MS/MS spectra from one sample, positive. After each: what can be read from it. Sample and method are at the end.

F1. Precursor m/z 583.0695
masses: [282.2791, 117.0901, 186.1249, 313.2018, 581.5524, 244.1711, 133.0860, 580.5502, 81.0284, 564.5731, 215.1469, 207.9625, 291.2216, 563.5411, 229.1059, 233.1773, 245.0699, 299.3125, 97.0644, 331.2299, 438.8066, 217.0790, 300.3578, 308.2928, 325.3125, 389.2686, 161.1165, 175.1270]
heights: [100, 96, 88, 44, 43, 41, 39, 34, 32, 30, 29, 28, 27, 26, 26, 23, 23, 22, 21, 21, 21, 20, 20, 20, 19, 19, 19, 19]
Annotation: By mass alone: 133.0860 C6H13O3+. Often a marker: 133.0860 (polyethylene glycol unit); isomers are possible. Formula: undetermined. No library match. Elutes at 8.9 min.

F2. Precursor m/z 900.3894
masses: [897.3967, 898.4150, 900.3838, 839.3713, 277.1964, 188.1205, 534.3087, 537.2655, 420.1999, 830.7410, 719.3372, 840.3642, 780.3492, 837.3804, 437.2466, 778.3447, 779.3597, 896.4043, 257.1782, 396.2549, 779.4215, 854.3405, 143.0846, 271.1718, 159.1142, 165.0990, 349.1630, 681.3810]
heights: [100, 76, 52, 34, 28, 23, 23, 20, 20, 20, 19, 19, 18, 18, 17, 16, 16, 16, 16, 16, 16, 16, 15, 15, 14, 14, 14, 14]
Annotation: Best ion formula, uncertain: C41H64NaO20+. The selected precursor is its M+1 isotope peak. Elutes at 5.6 min.

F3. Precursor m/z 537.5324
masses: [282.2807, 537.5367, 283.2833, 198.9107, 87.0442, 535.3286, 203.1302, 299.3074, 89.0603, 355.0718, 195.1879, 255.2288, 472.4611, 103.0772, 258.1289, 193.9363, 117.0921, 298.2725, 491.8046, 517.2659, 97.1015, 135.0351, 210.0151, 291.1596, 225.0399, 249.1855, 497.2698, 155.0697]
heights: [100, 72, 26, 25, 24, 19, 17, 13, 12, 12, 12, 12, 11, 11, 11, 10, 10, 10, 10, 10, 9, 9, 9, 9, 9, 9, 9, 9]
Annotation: Best ion formula, uncertain: C34H69N2O2+. A better scan would help confirm this. Elutes at 9.0 min.

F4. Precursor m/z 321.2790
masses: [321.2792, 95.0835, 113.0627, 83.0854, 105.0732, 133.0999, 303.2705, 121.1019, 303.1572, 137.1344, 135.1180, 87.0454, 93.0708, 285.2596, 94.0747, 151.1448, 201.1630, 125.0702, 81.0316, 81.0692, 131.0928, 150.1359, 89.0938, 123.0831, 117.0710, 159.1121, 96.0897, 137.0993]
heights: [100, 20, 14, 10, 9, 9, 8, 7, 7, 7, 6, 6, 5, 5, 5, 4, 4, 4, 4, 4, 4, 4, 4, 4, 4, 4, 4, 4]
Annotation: Ion formula C21H37O2+; adduct and structure open. Elutes at 6.7 min.

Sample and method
Organism: Homo sapiens
MS platform: maXis impact HD
Study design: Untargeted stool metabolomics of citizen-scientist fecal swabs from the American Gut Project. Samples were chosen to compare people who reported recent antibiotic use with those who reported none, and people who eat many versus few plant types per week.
Extract: 90% ethanol-water
Material: stool (fecal swab)
Method: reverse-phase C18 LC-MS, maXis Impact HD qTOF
Title: American Gut Phase 1 - Metabolomics
Keywords: human, stool, fecal, metabolome
MassIVE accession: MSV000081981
